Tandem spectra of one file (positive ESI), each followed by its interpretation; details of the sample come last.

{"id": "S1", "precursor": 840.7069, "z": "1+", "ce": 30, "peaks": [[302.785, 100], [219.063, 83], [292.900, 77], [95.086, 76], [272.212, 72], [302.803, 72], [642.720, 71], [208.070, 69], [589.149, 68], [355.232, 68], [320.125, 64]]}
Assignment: Tentative composition C53H94NO6+. Much of the strong signal is not assigned to this ion. Eluted at 18.4 min.

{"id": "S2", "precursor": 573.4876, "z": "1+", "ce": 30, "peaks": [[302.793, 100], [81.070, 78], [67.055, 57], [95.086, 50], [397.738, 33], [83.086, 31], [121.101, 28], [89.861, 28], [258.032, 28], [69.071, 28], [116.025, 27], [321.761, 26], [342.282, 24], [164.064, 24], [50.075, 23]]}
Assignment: Tentative composition C37H65O4+. The call may need more than this one scan. (p = 0.71). Eluted at 18.4 min.
Annotated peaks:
m/z 67.055 C5H7+
m/z 69.071 C5H9+
m/z 81.070 C6H9+
m/z 83.086 C6H11+
m/z 95.086 C7H11+
m/z 121.101 C9H13+

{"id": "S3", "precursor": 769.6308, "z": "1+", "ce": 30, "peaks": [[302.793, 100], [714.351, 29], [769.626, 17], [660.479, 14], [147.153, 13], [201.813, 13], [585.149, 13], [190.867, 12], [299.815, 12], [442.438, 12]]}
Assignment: The ion is C47H86NaO6+. This ion alone may not settle the call. Much of the strong signal is not assigned to this ion. Eluted at 18.4 min.

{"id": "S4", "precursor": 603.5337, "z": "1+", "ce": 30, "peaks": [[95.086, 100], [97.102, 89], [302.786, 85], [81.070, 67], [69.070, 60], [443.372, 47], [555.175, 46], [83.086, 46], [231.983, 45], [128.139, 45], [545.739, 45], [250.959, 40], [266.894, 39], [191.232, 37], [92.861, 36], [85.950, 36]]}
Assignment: Tentative composition C39H71O4+. Much of the strong signal is not assigned to this ion. Eluted at 18.4 min.

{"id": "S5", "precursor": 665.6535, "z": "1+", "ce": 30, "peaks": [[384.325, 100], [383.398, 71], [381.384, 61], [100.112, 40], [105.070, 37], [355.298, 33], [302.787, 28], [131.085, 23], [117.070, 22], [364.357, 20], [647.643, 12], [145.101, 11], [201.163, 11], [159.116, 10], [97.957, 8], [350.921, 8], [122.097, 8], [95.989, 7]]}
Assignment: Tentative composition C42H85N2O3+. The spectrum may be mixed. Eluted at 18.4 min.

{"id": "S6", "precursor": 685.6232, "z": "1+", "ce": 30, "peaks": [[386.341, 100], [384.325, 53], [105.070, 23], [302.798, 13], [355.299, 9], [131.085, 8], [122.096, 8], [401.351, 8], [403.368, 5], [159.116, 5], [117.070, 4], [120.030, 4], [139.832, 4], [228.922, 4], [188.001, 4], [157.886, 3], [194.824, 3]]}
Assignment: Unassigned. Eluted at 18.4 min.

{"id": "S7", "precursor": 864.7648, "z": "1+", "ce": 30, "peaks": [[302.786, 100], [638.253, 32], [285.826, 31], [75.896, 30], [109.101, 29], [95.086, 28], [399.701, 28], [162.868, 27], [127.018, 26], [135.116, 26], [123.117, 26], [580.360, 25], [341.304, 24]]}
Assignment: Unassigned. Eluted at 18.4 min.

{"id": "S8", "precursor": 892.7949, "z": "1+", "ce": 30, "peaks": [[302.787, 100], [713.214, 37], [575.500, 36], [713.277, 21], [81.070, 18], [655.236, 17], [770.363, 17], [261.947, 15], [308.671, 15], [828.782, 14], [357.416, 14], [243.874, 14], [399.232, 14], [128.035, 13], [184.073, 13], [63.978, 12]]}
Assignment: Neutral losses: CH2O2 + H2O to 828.782. Eluted at 18.4 min.

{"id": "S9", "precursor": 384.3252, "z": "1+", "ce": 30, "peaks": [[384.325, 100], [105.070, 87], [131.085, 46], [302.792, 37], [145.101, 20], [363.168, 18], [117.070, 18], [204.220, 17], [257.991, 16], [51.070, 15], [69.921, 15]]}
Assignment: Tentative composition C26H42NO+. May be an in-source fragment. (p = 0.64). Eluted at 18.4 min.
Annotated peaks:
m/z 105.070 C8H9+
m/z 117.070 C9H9+
m/z 131.085 C10H11+
m/z 145.101 C11H13+
m/z 384.325 C26H42NO+ precursor

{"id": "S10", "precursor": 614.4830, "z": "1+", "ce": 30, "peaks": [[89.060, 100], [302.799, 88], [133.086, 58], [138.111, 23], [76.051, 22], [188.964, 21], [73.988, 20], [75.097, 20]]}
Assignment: Tentative composition C31H68NO10+. Eluted at 18.5 min.

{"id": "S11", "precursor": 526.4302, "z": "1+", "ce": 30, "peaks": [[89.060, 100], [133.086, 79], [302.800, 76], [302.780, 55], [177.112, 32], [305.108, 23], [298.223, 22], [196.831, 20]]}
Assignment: Tentative composition C27H60NO8+. (p = 0.52). Eluted at 18.5 min.

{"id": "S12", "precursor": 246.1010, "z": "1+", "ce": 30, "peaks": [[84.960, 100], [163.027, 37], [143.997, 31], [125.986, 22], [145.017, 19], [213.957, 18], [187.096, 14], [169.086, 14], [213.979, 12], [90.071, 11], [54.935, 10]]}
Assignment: Reads as calcium adduct ion (CaC9H20NO4+). (p = 0.51). Eluted at 18.5 min.

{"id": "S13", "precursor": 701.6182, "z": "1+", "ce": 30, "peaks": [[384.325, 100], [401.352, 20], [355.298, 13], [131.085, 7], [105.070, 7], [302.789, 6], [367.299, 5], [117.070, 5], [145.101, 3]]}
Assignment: Tentative composition C44H81N2O4+. Likely class: Fatty Acyls. (p = 0.67). Eluted at 18.5 min.
Annotated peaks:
m/z 105.070 C8H9+
m/z 117.070 C9H9+
m/z 131.085 C10H11+
Ranked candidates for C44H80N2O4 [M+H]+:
CCCCCCC(O)CCCCCCCCCCC(=O)NCc1cccc(CNC(=O)CCCCCCCCCCC(O)CCCCCC)c1: 0.50
other: 0.50

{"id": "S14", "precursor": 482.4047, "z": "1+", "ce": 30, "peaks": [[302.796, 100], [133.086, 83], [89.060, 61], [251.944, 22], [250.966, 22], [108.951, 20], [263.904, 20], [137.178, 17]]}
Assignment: Not annotated. Eluted at 18.5 min.

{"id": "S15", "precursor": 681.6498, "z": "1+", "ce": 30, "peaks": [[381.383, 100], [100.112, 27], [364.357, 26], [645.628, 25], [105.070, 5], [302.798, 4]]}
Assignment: The ion is C42H85N2O4+. Eluted at 18.5 min.

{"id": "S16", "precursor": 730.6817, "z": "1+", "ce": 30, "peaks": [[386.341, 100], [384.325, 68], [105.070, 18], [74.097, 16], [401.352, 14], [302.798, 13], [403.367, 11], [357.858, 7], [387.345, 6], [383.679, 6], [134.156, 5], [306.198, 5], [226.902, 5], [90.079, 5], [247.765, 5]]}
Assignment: Not annotated. Eluted at 18.5 min.

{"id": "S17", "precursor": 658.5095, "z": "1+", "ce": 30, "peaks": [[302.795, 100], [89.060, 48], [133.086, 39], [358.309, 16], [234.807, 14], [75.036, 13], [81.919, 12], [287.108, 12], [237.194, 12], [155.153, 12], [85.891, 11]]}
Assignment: Tentative composition C33H72NO11+. Much of the strong signal is not assigned to this ion. Eluted at 18.5 min.

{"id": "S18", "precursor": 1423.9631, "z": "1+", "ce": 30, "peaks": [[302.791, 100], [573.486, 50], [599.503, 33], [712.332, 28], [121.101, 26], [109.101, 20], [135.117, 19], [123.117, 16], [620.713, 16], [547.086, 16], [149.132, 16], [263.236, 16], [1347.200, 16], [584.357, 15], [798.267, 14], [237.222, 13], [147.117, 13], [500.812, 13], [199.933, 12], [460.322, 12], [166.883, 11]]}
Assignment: Tentative composition C79H141O17P2+. This scan alone may not settle the call. Much of the strong signal is not assigned to this ion. Eluted at 18.6 min.

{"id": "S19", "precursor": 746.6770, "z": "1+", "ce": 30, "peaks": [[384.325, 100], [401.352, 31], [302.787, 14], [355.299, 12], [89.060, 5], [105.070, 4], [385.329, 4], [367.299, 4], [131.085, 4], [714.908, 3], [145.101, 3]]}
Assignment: Candidate ion formulas, none certain: C44H93NO5P+ 0.19. Eluted at 18.6 min.

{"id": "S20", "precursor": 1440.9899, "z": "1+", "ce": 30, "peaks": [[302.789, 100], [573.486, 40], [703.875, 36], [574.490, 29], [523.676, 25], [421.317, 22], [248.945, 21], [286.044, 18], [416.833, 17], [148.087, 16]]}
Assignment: Tentative composition C79H144NO17P2+. This scan alone may not settle the call. Much of the strong signal is not assigned to this ion. Eluted at 18.6 min.

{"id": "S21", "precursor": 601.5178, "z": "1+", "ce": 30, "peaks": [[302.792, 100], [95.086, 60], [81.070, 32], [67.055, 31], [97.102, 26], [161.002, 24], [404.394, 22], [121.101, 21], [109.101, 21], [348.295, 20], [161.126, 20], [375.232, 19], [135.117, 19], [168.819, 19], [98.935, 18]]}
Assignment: Tentative composition C39H69O4+. The call may need more than this one scan. Much of the strong signal is not assigned to this ion. Eluted at 18.6 min.

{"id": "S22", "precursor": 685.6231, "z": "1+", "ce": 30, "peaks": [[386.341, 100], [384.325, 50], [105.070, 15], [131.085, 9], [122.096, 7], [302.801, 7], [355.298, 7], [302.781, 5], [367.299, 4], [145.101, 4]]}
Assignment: Tentative composition C44H81N2O3+. Eluted at 18.6 min.

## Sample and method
Mass spectrometer: Thermo Q Exactive HF-X Orbitrap
Sample metadata: run type: pooled QC; method: data-dependent MS2, positive mode; chromatography: Reversed phase; Thermo Accucore C30 (150 x 2.1mm,2.6um); material: Hep3B Cells
Title: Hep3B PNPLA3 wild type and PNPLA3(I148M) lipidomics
